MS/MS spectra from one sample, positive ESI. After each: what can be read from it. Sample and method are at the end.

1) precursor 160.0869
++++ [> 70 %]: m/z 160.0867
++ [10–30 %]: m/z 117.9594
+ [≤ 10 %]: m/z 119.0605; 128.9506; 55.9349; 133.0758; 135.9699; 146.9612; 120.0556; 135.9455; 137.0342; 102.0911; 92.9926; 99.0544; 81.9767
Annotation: Best ion formula, uncertain: C9H10N3+. Another ion of the same compound would help confirm this. Eluted at 9.1 min.

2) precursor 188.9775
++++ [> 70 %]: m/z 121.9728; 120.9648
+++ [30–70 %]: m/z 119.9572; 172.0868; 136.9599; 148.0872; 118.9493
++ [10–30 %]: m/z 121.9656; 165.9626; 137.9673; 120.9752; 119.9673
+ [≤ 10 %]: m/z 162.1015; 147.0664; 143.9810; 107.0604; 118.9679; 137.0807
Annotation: Reads as inorganic or metal-containing ion. Confidence 0.80. Eluted at 8.7 min.

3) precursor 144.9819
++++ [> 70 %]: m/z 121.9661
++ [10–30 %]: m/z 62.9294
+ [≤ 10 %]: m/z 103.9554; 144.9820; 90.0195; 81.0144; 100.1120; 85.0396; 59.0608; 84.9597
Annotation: Reads as inorganic or metal-containing ion. This scan alone may not settle the call. Confidence 0.78. Eluted at 8.4 min.

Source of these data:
MS platform: Q Exactive
Method: Luna 1.6 um C18 Polar
Run type: blank
Dataset: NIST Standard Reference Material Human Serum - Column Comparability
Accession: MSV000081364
